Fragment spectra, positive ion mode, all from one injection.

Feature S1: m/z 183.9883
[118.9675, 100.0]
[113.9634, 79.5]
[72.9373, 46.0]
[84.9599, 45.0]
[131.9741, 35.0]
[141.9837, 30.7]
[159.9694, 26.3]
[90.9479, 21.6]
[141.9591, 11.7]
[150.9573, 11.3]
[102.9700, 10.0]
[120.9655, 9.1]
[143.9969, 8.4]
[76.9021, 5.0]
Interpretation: Likely inorganic or metal-containing ion. Observed at 12.3 min.

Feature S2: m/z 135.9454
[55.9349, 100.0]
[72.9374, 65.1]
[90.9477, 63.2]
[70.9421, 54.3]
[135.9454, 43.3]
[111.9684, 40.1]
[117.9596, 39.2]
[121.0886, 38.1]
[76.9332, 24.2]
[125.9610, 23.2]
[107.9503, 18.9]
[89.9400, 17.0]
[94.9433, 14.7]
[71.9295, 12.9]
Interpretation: Likely inorganic or metal-containing ion. Observed at 12.2 min.

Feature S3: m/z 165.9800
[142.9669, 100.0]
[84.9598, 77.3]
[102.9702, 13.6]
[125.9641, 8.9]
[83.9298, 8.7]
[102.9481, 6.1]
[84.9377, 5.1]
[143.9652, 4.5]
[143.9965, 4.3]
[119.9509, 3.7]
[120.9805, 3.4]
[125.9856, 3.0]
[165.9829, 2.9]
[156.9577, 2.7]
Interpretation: Likely inorganic or metal-containing ion. Observed at 12.3 min.

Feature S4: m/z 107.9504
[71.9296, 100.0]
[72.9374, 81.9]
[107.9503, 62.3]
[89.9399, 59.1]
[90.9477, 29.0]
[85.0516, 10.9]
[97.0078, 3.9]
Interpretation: Likely inorganic or metal-containing ion. Observed at 12.4 min.

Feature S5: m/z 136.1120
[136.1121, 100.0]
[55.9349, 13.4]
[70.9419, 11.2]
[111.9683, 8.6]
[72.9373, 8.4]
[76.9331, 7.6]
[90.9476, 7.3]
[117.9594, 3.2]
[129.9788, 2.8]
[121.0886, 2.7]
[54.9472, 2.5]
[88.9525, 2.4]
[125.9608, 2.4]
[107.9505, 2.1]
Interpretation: Tentative composition C9H14N+. Observed at 12.3 min.

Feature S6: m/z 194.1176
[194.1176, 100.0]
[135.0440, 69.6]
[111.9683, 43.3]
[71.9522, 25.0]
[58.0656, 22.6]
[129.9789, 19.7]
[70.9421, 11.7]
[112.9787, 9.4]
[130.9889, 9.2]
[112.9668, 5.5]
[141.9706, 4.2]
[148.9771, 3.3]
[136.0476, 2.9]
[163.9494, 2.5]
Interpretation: Likely formula C11H16NO2 ([M]+, ion C11H16NO2+). Observed at 12.4 min.

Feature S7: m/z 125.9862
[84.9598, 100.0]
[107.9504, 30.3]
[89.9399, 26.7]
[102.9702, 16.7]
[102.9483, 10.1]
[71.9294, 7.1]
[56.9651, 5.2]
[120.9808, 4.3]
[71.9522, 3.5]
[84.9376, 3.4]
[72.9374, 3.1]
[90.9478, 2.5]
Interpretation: Likely inorganic or metal-containing ion. Observed at 12.5 min.

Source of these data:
Instrument: Q Exactive
Sample: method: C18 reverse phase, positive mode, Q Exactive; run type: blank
Data set: CMI - SEED - Cecum Metabolomics
Repository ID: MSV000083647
